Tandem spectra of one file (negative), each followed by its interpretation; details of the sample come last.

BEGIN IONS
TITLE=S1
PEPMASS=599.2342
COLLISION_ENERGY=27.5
59.0138 69 C2H3O2-
61.9883 416
71.0138 81 C3H3O2-
85.0295 57 C4H5O2-
108.0219 532 C6H4O2-•
109.0298 307 C6H5O2-
152.0117 599 C7H4O4-•
153.0197 196 C7H5O4-
165.1288 58 C11H17O-
171.1030 53 C9H15O3-
183.1392 64 C11H19O2-
209.1186 56 C12H17O3-
315.0720 101 C13H15O9-
599.2344 999 C28H39O14- precursor
END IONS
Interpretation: Tentative composition C28H39O14-.

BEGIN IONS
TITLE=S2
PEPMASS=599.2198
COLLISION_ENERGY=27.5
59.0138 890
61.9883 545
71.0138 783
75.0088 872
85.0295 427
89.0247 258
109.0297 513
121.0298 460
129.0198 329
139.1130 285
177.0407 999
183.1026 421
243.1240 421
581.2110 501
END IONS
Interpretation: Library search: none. Formula candidates: C25H35N4O13- (100% of fragment height); C37H31N2O6- (100% of fragment height). Under C25H35N4O13-: main product ions: 581.2110 C25H33N4O12-, 243.1240 C12H19O5-, 183.1026 C10H15O3-, 177.0407 C6H9O6-, 139.1130 C9H15O-, 121.0298 C7H5O2-, 109.0297 C6H5O2-, 89.0247 C3H5O3-, 85.0295 C4H5O2-, 75.0088 C2H3O3-, 71.0138 C3H3O2-, 59.0138 C2H3O2-. Losses from the precursor: H2O to 581.2110.

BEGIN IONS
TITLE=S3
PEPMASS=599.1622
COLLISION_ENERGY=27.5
59.0138 92 C2H3O2-
61.9883 244
71.0139 65 C3H3O2-
75.0088 68 C2H3O3-
85.0296 37
129.0196 32
177.0406 125 C6H9O6-
183.1028 37
189.0558 999 C11H9O3-
190.0591 66
243.1237 37
435.0919 31
555.1721 49 C25H31O14- (loss of CO2)
581.2092 53
END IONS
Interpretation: Tentative composition C26H31O16-.

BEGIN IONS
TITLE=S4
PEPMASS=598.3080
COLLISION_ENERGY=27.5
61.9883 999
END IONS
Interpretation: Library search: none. Formula candidates: C26H48NO14- (87% of fragment height).

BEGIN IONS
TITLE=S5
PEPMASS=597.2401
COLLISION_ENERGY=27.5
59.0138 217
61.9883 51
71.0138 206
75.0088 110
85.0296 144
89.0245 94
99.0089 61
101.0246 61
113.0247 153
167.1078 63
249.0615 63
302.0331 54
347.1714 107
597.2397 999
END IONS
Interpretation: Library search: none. Formula candidates: C26H37N4O12- (100% of fragment height). Small ions: 113.0247 C5H5O3-, 101.0246 C4H5O3-, 99.0089 C4H3O3-, 89.0245 C3H5O3-, 85.0296 C4H5O2-, 75.0088 C2H3O3-, 71.0138 C3H3O2-, 59.0138 C2H3O2-.

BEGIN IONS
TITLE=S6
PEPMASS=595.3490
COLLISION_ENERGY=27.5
59.0138 999 C2H3O2-
271.0616 55 C15H11O5-
535.3271 95 C30H47O8- (loss of C2H4O2)
595.3506 34 C32H51O10- precursor
END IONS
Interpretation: Tentative composition C32H51O10-.

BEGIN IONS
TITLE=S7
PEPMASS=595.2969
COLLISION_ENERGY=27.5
59.0137 971 C2H3O2-
71.0138 788 C3H3O2-
85.0294 215 C4H5O2-
89.0244 755 C3H5O3-
101.0245 675 C4H5O3-
113.0245 365 C5H5O3-
119.0351 327 C4H7O4-
161.0457 273 C6H9O5-
179.0561 999 C6H11O6-
221.0662 245 C8H13O7-
271.0232 268
300.0273 571 C15H8O7-•
433.1503 192
535.2750 838 C25H43O12- (loss of C2H4O2)
END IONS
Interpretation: Tentative composition C27H47O14-.

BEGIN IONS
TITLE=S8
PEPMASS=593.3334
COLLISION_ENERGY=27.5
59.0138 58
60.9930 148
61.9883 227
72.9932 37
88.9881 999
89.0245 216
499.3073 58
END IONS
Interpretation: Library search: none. Formula candidates: C33H45N4O6- (90% of fragment height). Small ions: 89.0245 C3H5O3-, 59.0138 C2H3O2-.

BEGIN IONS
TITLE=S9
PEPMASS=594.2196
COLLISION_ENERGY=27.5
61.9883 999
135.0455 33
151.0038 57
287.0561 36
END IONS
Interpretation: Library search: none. No formula scored well.

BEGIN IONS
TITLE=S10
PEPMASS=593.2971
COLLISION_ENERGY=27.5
59.0138 134 C2H3O2-
61.9883 999
71.0138 69 C3H3O2-
125.0246 47 C6H5O3-
132.0218 156
134.0375 172 C8H6O2-•
160.0167 715
161.0203 47
175.0401 746 C10H7O3-
193.0506 197 C10H9O4-
285.0403 52 C15H9O6-
301.0348 50 C15H9O7-
533.3029 47
593.2955 763 C31H45O11- precursor
END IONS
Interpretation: The ion is C31H45O11-.

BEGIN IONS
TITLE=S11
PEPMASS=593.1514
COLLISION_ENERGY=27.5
61.9883 59
88.9881 77 C2HO4-
116.9287 58
285.0403 999 C15H9O6-
286.0437 105
END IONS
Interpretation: [M-H]- of C27H30O15; a weak lead is Veronicastroside, CC1OC(OC2C(Oc3cc(O)c4c(=O)cc(-c5ccc(O)c(O)c5)oc4c3)OC(CO)C(O)C2O)C(O)C(O)C1O or something close to it.
Possible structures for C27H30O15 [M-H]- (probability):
  0.56 Veronicastroside, CC1OC(OC2C(Oc3cc(O)c4c(=O)cc(-c5ccc(O)c(O)c5)oc4c3)OC(CO)C(O)C2O)C(O)C(O)C1O
  0.44 something else

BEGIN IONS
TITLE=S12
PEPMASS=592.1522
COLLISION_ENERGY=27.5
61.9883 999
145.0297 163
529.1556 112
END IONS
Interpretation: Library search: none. Formula candidates: C23H30NO17- (95% of fragment height).

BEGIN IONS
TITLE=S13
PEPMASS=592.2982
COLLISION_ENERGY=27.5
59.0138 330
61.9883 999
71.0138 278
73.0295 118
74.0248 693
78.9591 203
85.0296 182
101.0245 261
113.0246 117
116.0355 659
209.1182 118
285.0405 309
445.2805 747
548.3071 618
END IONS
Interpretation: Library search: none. No formula scored well. Small ions: 116.0355 C4H6NO3-, 113.0246 C5H5O3-, 101.0245 C4H5O3-, 85.0296 C4H5O2-, 74.0248 C2H4NO2-, 73.0295 C3H5O2-, 71.0138 C3H3O2-, 59.0138 C2H3O2-.

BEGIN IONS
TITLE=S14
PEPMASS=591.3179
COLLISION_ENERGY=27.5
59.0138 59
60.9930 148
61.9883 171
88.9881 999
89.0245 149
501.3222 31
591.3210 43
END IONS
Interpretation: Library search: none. Formula candidates: C33H43N4O6- (90% of fragment height). Small ions: 89.0245 C3H5O3-, 59.0138 C2H3O2-.

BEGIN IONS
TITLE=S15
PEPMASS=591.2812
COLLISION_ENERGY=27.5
59.0138 112 C2H3O2-
61.9883 264
71.0138 87 C3H3O2-
74.0248 86
116.0355 90
132.0218 200
134.0376 218 C8H6O2-•
160.0167 950
175.0401 927 C10H7O3-
193.0507 237 C10H9O4-
445.2802 127
531.2806 68
548.3068 96
591.2804 999 C31H43O11- precursor
END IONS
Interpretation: Tentative composition C31H43O11-.

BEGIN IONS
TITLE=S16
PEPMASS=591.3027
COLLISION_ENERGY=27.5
59.0138 721 C2H3O2-
61.9883 778
71.0139 643 C3H3O2-
73.0295 155 C3H5O2-
85.0296 268 C4H5O2-
89.0245 278 C3H5O3-
101.0245 423 C4H5O3-
113.0246 239 C5H5O3-
131.0352 163 C5H7O4-
161.0459 154 C6H9O5-
371.2438 172 C20H35O6-
399.2388 999 C21H35O7-
400.2417 151
531.2839 450
END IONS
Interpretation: Tentative composition C28H47O13-.

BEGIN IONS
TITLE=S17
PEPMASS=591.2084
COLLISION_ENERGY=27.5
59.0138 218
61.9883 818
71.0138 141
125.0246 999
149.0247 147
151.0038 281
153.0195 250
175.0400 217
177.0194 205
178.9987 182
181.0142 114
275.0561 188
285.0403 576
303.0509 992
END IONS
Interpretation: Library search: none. Formula candidates: C30H31N4O9- (94% of fragment height). Small ions: 125.0246 C6H5O3-, 71.0138 C3H3O2-, 59.0138 C2H3O2-.

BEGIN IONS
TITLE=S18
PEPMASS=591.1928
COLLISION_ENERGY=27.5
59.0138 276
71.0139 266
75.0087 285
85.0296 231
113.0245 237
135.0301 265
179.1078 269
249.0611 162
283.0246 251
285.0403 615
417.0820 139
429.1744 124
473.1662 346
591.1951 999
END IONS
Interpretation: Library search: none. No formula scored well. Small ions: 113.0245 C5H5O3-, 85.0296 C4H5O2-, 75.0087 C2H3O3-, 71.0139 C3H3O2-, 59.0138 C2H3O2-.

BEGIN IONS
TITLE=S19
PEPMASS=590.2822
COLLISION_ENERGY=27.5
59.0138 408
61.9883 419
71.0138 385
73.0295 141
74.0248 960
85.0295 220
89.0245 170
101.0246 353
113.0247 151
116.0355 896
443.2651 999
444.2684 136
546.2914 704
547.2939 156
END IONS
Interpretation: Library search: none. Formula candidates: C27H44NO13- (90% of fragment height). Under C27H44NO13-: fragment formulas: 546.2914 C26H44NO11-, 443.2651 C23H39O8-, 116.0355 C4H6NO3-, 113.0247 C5H5O3-, 101.0246 C4H5O3-, 89.0245 C3H5O3-, 85.0295 C4H5O2-, 74.0248 C2H4NO2-, 73.0295 C3H5O2-, 71.0138 C3H3O2-, 59.0138 C2H3O2-.

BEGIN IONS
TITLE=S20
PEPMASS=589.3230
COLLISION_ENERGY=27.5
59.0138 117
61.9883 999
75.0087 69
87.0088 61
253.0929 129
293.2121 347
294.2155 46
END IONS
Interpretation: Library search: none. Formula candidates: C30H45N4O8- (89% of fragment height). Small ions: 87.0088 C3H3O3-, 75.0087 C2H3O3-, 59.0138 C2H3O2-.

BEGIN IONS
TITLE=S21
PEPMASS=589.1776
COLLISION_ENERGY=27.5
59.0138 167 C2H3O2-
61.9883 105
71.0138 247 C3H3O2-
75.0088 127 C2H3O3-
85.0296 147 C4H5O2-
89.0245 58 C3H5O3-
99.0089 66 C4H3O3-
113.0246 159 C5H5O3-
115.0039 113 C4H3O4-
179.1078 152 C11H15O2-
249.0614 173 C9H13O8-
429.1764 221 C20H29O10-
473.1663 999 C21H29O12-
474.1695 179
END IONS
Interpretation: Tentative composition C25H33O16-.

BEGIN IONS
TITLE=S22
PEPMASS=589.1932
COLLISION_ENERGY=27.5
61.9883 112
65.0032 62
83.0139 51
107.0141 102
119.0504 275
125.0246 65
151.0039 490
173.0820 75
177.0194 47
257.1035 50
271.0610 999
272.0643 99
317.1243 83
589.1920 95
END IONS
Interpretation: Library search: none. Formula candidates: C29H33O13- (95% of fragment height). Under C29H33O13-: fragments: 317.1243 C14H21O8-, 271.0610 C15H11O5-, 257.1035 C12H17O6-, 177.0194 C9H5O4-, 173.0820 C8H13O4-, 125.0246 C6H5O3-, 119.0504 C8H7O-, 83.0139 C4H3O2-, 65.0032 C4HO-.

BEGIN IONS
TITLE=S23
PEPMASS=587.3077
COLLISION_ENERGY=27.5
59.0138 67 C2H3O2-
61.9883 183
71.0138 42 C3H3O2-
73.0295 30
87.0452 41 C4H7O2-
137.0975 148 C9H13O-
155.1080 762 C9H15O2-
156.1114 40
169.1236 36 C10H17O2-
181.0876 43 C10H13O3-
199.0976 239 C10H15O4-
213.1135 27
241.1081 89 C12H17O5-
587.3075 999 C29H47O12- precursor
END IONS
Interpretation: Tentative composition C29H47O12-.

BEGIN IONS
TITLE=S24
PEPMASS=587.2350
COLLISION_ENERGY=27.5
59.0138 96 C2H3O2-
61.9883 127
137.0974 169 C9H13O-
155.1079 999 C9H15O2-
177.0194 434 C9H5O4-
178.0272 112 C9H6O4-•
192.0430 101 C10H8O4-•
193.0507 160 C10H9O4-
199.0976 592 C10H15O4-
241.1078 179 C12H17O5-
301.1292 107 C14H21O7-
569.2245 569 C27H37O13- (loss of H2O)
570.2283 97
587.2341 391 C27H39O14- precursor
END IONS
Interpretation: Tentative composition C27H39O14-.

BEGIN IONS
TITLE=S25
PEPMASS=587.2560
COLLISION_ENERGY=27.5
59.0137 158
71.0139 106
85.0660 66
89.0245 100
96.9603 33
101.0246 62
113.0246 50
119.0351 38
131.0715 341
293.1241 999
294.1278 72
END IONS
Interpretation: The ion at 293.1241 would be the monomer if this is a proton-bound dimer. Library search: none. Formula candidates: C27H44N2O8PS- (98% of fragment height). Small ions: 131.0715 C6H11O3-, 101.0246 C4H5O3-, 89.0245 C3H5O3-, 85.0660 C5H9O-, 71.0139 C3H3O2-, 59.0137 C2H3O2-.

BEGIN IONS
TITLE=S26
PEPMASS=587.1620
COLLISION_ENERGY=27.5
59.0138 67 C2H3O2-
133.0297 323 C8H5O2-
135.0455 36
161.0245 999 C9H5O3-
162.0279 58
587.1615 321 C25H31O16- precursor
END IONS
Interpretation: Tentative composition C25H31O16-.

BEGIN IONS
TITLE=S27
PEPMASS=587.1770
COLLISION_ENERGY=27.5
61.9883 93
65.0032 63 C4HO-
83.0138 61 C4H3O2-
93.0347 53 C6H5O-
107.0139 129
119.0503 293 C8H7O-
125.0246 74 C6H5O3-
151.0038 478
177.0195 45 C9H5O4-
177.0556 48 C10H9O3-
271.0608 999 C15H11O5-
272.0642 93
315.1085 87 C14H19O8-
587.1769 92 C29H31O13- precursor
END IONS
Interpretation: Tentative composition C29H31O13-.

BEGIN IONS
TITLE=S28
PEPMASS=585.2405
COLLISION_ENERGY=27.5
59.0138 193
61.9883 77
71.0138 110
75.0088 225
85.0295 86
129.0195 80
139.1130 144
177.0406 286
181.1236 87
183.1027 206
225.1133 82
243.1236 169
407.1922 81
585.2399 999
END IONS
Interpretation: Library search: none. Formula candidates: C25H37N4O12- (100% of fragment height). Small ions: 139.1130 C9H15O-, 129.0195 C5H5O4-, 85.0295 C4H5O2-, 75.0088 C2H3O3-, 71.0138 C3H3O2-, 59.0138 C2H3O2-.

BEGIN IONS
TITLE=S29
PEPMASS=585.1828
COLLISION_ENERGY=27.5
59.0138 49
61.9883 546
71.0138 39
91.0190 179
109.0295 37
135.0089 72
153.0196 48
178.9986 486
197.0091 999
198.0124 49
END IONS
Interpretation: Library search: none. Formula candidates: C27H29N4O11- (95% of fragment height).
